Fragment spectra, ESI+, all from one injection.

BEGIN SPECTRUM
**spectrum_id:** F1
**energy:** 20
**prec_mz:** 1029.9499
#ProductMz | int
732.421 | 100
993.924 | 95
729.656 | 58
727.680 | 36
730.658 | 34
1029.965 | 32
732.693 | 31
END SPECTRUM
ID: Ion formula C65H125N2O6+; adduct and structure open. Another ion of the same compound would help confirm this. RT 11.3 min.

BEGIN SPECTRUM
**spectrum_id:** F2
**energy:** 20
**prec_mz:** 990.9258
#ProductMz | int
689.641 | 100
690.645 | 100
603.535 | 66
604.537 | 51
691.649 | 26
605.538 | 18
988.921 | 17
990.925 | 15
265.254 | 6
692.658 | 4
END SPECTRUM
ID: Ion formula C63H122NO6+; adduct and structure open. What was isolated is the M+2 isotope of that ion. RT 11.2 min.

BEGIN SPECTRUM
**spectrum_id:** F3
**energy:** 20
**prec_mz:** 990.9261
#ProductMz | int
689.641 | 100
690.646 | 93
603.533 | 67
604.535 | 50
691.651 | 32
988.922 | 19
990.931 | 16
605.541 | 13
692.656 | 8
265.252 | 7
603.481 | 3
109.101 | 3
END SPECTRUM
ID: Ion formula C63H122NO6+; adduct and structure open. Likely class: Glycerolipids. What was isolated is the M+2 isotope of that ion. RT 11.2 min.

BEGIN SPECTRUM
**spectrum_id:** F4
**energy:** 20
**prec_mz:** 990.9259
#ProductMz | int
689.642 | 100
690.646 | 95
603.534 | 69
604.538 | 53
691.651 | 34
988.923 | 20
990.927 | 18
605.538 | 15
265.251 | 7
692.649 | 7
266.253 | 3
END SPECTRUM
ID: Ion formula C63H122NO6+; adduct and structure open. Likely class: Glycerolipids. What was isolated is the M+2 isotope of that ion. RT 11.3 min.

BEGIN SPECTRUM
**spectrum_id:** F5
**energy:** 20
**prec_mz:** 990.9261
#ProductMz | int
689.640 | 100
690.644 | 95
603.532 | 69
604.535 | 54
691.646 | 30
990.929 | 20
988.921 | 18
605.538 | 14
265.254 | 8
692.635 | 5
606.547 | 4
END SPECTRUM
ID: Ion formula C63H122NO6+; adduct and structure open. What was isolated is the M+2 isotope of that ion. RT 11.2 min.

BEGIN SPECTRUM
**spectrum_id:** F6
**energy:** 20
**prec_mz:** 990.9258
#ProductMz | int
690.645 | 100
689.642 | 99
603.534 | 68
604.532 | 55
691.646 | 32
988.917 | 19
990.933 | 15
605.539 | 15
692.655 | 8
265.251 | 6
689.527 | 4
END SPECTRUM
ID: Ion formula C63H122NO6+; adduct and structure open. Likely class: Glycerolipids. What was isolated is the M+2 isotope of that ion. RT 11.2 min.

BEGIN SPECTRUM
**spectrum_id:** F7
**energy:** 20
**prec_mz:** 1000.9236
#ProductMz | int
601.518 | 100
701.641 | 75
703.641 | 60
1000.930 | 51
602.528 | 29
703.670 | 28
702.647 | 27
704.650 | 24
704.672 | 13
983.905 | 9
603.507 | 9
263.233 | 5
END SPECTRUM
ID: Ion formula probably C64H122NO6+. RT 11.1 min.
Peak formulas, by exact mass: m/z 1000.930 C64H122NO6+ precursor | m/z 983.905 C64H119O6+ | m/z 701.641 C46H85O4+ | m/z 602.528 C39H70O4+• | m/z 601.518 C39H69O4+

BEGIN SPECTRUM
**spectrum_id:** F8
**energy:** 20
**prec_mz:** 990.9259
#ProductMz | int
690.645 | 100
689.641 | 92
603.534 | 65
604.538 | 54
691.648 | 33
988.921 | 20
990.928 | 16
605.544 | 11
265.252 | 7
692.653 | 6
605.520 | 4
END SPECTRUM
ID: Ion formula C63H122NO6+; adduct and structure open. What was isolated is the M+2 isotope of that ion. RT 11.3 min.

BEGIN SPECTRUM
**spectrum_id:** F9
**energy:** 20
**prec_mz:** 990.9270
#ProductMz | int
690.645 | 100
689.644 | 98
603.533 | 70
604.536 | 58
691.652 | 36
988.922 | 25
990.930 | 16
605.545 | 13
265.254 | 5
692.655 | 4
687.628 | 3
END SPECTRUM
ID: Ion formula C63H122NO6+; adduct and structure open. What was isolated is the M+2 isotope of that ion. RT 11.3 min.

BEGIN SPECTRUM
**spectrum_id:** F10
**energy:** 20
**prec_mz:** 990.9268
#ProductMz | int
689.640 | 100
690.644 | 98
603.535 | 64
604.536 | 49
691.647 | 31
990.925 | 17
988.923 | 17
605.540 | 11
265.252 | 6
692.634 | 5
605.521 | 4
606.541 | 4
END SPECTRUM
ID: Ion formula C63H122NO6+; adduct and structure open. What was isolated is the M+2 isotope of that ion. RT 11.2 min.

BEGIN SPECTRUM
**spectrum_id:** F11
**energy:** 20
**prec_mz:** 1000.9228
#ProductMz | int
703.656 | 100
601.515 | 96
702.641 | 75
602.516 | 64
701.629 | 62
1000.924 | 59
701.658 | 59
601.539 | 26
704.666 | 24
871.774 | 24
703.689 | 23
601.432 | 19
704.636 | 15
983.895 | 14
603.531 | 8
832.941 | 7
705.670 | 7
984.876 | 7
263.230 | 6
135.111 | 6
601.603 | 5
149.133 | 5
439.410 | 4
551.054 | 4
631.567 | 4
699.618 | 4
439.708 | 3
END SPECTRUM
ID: Ion formula probably C64H122NO6+. This scan alone may not settle the call. RT 11.2 min.
Peak formulas, by exact mass: m/z 1000.924 C64H122NO6+ precursor | m/z 983.895 C64H119O6+ | m/z 871.774 C56H103O6+ | m/z 704.636 C45H84O5+• | m/z 703.656 C46H87O4+ | m/z 702.641 C45H84NO4+ | m/z 701.629 C45H83NO4+• | m/z 603.531 C39H71O4+ | m/z 602.516 C38H68NO4+ | m/z 601.539 C36H73O6+ | m/z 149.133 C11H17+

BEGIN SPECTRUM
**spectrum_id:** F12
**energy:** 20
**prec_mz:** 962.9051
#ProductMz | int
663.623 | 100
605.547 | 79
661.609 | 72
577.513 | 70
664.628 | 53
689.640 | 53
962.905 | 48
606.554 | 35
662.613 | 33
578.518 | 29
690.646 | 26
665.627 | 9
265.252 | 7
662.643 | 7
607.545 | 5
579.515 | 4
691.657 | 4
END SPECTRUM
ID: Ion formula C61H120NO6+; adduct and structure open. This scan alone may not settle the call. RT 11.1 min.

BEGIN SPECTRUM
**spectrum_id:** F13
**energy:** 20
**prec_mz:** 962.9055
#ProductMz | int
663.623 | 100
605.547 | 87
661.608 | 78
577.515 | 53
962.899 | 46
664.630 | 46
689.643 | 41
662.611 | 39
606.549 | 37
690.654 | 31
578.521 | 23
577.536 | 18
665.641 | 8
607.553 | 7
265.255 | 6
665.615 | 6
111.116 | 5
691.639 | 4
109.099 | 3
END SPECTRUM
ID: Ion formula C61H120NO6+; adduct and structure open. This scan alone may not settle the call. RT 11.1 min.

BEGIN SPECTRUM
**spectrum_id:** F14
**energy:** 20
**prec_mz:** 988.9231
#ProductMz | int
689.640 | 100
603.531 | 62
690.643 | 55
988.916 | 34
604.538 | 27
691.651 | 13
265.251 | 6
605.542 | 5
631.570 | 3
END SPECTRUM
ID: Ion formula C63H122NO6+; adduct and structure open. This scan alone may not settle the call. RT 11.2 min.

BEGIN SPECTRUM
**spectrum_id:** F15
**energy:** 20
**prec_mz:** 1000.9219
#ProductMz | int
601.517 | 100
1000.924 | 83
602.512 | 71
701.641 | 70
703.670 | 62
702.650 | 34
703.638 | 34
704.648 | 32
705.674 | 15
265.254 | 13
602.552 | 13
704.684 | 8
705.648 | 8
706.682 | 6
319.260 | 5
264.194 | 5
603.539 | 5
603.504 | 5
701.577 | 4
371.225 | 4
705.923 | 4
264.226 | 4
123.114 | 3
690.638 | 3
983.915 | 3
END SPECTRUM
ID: Ion formula probably C64H122NO6+. Likely class: Glycerolipids. This scan alone may not settle the call. RT 11.2 min.
Peak formulas, by exact mass: m/z 1000.924 C64H122NO6+ precursor | m/z 705.674 C46H89O4+ | m/z 702.650 C46H86O4+• | m/z 701.641 C46H85O4+ | m/z 602.552 C39H72NO3+ | m/z 602.512 C38H68NO4+ | m/z 601.517 C39H69O4+

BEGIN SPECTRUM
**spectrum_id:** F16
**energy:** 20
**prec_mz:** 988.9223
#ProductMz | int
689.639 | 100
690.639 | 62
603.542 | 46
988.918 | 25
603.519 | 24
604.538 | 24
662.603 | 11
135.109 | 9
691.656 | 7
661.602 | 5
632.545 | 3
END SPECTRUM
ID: Ion formula C63H122NO6+; adduct and structure open. RT 11.1 min.

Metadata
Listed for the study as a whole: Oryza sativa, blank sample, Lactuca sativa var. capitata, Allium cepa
Instrument: Waters Xevo G2 Q-Tof
Run details: cultivar: Kurofune edamame; tissue: seed; organism: Glycine max
Dataset: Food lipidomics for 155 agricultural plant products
